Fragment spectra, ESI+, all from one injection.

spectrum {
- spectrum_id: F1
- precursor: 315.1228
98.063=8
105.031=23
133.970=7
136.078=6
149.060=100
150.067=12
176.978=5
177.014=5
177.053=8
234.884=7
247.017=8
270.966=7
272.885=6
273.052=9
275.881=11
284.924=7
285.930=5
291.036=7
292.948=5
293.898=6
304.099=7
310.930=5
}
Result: Peaks explained: 177.053 C10H9O3+, 149.060 C9H9O2+. [M+H]+ of C18H18O5, probably Diethylene glycol dibenzoate, O=C(OCCOCCOC(=O)c1ccccc1)c1ccccc1. RT = 115 s.
Chance of each structure for C18H18O5 [M+H]+: Diethylene glycol dibenzoate, O=C(OCCOCCOC(=O)c1ccccc1)c1ccccc1, p=81%; something else, p=19%

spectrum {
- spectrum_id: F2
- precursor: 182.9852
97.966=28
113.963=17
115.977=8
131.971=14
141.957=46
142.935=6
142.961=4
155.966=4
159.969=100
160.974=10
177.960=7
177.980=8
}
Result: Likely inorganic or metal-containing ion. RT = 116 s

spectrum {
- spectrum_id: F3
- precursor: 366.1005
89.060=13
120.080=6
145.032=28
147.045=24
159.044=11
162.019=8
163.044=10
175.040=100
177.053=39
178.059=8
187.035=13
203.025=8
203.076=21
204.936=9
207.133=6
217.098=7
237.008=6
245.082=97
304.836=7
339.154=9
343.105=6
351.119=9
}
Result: Best ion formula, uncertain: C17H20NO6S+. A better scan would help confirm this. RT = 117 s

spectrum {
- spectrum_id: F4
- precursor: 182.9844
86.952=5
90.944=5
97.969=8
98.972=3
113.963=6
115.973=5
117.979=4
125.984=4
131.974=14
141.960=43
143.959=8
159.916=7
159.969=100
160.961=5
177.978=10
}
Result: Likely inorganic or metal-containing ion. RT = 118 s

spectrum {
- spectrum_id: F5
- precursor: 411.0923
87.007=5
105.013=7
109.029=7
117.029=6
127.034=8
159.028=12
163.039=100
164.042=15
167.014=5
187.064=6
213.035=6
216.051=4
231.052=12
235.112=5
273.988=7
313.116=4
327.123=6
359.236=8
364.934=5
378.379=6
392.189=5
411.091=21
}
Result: No confident formula. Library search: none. RT = 118 s

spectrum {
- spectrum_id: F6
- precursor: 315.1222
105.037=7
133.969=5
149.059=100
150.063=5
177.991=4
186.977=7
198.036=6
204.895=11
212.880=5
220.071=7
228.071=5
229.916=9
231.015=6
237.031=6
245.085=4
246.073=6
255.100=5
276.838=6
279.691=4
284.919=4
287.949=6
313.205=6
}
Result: Peaks explained: 255.100 C16H15O3+, 149.059 C9H9O2+. [M+H]+ of C18H18O5; best candidate, uncertain: Diethylene glycol dibenzoate, O=C(OCCOCCOC(=O)c1ccccc1)c1ccccc1. RT = 119 s.
Chance of each structure for C18H18O5 [M+H]+: Diethylene glycol dibenzoate, O=C(OCCOCCOC(=O)c1ccccc1)c1ccccc1, p=56%; something else, p=44%

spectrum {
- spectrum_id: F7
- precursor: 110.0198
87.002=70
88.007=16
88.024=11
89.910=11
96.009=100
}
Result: Reads as magnesium adduct ion (MgC2H4N3O+). A better scan would help confirm this. RT = 119 s

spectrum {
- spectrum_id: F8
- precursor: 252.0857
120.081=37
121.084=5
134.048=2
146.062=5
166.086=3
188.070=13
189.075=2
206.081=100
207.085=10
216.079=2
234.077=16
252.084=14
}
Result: Losses from the precursor: CH2O2 to 206.081, CH2O2 + H2O to 188.070. Peaks explained: 234.077 C12H12NO4+, 206.081 C11H12NO3+, 120.081 C8H10N+. [M+H]+ of C12H13NO5; best candidate, uncertain: n-carboxyacetyl-d-phenylalanine, O=C(O)CC(=O)NC(Cc1ccccc1)C(=O)O. RT = 119 s.
Chance of each structure for C12H13NO5 [M+H]+: n-carboxyacetyl-d-phenylalanine, O=C(O)CC(=O)NC(Cc1ccccc1)C(=O)O, p=55%; something else, p=45%

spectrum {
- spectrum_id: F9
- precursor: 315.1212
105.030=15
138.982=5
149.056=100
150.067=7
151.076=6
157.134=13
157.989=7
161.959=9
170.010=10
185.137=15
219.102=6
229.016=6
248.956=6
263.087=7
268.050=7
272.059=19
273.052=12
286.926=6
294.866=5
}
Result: Best ion formula, uncertain: C18H19O5+. A better scan would help confirm this. Much of the strong signal is not assigned to this ion. RT = 120 s

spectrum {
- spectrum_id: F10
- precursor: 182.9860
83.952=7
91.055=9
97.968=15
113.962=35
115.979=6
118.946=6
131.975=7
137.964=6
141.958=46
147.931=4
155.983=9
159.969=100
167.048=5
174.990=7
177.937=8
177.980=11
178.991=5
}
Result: Likely inorganic or metal-containing ion. RT = 121 s

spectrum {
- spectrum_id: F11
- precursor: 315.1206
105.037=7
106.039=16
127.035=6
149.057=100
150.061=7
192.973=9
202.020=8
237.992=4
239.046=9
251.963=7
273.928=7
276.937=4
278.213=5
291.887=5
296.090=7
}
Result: Best ion formula, uncertain: C18H19O5+. A better scan would help confirm this. Much of the strong signal is not assigned to this ion. RT = 124 s

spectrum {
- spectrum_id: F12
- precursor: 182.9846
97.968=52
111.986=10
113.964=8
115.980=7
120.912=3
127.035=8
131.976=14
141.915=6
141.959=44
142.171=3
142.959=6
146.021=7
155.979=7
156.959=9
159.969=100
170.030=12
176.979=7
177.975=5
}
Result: Likely inorganic or metal-containing ion. RT = 126 s

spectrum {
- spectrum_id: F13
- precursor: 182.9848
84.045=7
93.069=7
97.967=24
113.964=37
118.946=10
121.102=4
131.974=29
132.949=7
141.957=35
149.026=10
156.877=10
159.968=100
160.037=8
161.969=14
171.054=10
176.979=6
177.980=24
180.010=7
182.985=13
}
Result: Likely inorganic or metal-containing ion. RT = 127 s

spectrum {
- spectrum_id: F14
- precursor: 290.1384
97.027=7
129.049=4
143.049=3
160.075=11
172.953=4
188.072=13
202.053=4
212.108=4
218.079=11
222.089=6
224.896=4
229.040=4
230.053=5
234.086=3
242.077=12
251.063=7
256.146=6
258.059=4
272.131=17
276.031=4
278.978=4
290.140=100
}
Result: Peaks explained: 218.079 C12H12NO3+, 188.072 C11H10NO2+. Ion C16H20NO4+, likely [M+H]+ of C16H19NO4; structure open. RT = 128 s

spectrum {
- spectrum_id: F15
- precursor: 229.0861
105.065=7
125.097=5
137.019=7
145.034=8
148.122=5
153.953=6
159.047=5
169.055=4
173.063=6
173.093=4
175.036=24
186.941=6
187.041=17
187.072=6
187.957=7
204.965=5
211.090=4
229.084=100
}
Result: Best ion formula, uncertain: C14H13O3+. RT = 138 s

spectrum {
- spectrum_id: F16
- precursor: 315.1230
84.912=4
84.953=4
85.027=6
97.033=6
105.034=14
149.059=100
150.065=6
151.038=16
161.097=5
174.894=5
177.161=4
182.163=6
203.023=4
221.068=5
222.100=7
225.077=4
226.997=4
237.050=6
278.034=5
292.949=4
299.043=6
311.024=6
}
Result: [M+H]+ of C18H18O5; best candidate, uncertain: Diethylene glycol dibenzoate, O=C(OCCOCCOC(=O)c1ccccc1)c1ccccc1. RT = 139 s.
Chance of each structure for C18H18O5 [M+H]+: Diethylene glycol dibenzoate, O=C(OCCOCCOC(=O)c1ccccc1)c1ccccc1, p=52%; something else, p=48%

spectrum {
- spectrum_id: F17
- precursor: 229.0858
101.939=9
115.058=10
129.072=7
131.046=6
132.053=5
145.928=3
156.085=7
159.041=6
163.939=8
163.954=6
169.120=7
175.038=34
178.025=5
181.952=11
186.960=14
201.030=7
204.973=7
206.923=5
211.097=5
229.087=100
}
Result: Best ion formula, uncertain: C14H13O3+. RT = 141 s

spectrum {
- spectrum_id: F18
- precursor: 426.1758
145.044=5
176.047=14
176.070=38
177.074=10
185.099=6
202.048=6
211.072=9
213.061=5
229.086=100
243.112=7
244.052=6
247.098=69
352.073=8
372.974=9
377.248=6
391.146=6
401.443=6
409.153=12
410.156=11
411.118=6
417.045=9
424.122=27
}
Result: Fragments: 247.098 C14H15O4+, 229.086 C14H13O3+, 176.070 C10H10NO2+. Best ion formula, uncertain: C20H28NO9+. RT = 144 s

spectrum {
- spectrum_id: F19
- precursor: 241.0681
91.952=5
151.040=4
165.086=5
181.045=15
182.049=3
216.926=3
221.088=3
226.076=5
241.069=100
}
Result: Losses from the precursor: C2H4O2 to 181.045. Fragments: 181.045 C7H10NaO4+, 151.040 C8H7O3+. [M+Na]+ of C9H14O6; best candidate, uncertain: triacetin, CC(=O)OCC(COC(C)=O)OC(C)=O. RT = 148 s

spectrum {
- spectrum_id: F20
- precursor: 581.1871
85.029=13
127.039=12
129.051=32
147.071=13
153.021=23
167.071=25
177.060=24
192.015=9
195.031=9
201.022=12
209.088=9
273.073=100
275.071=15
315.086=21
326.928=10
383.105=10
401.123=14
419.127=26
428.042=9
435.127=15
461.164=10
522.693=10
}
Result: Losses from the precursor: C6H10O4 to 435.127, C6H12O6 to 401.123. Fragment formulas: 435.127 C21H23O10+, 401.123 C21H21O8+, 315.086 C17H15O6+, 275.071 C18H11O3+, 167.071 C9H11O3+, 85.029 C4H5O2+. Ion C27H33O14+, likely [M+H]+ of C27H32O14; structure open. Much of the strong signal is not assigned to this ion. RT = 155 s

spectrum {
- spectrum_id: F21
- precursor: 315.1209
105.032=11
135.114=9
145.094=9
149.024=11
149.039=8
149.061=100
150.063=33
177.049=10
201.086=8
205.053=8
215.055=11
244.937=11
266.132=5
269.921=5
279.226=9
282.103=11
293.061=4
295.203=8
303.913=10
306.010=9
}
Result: [M+H]+ of C18H18O5; probably Diethylene glycol dibenzoate, O=C(OCCOCCOC(=O)c1ccccc1)c1ccccc1 or a near isomer. A better scan would help confirm this. RT = 156 s.
Chance of each structure for C18H18O5 [M+H]+: Diethylene glycol dibenzoate, O=C(OCCOCCOC(=O)c1ccccc1)c1ccccc1, p=38%; something else, p=62%

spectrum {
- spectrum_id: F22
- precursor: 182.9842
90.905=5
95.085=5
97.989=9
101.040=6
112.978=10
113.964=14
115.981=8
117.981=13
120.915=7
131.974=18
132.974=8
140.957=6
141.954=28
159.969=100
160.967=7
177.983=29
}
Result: Likely inorganic or metal-containing ion. RT = 157 s

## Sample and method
Organism: Citrus sinensis
Mass spectrometer: maXis 4G
Preparation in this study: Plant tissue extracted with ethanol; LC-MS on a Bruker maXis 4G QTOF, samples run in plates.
Hlb disease rating: 3
Genotype: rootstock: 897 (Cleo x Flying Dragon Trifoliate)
Health: Sick
Strain: Ruby Red
Material: Roots
Project: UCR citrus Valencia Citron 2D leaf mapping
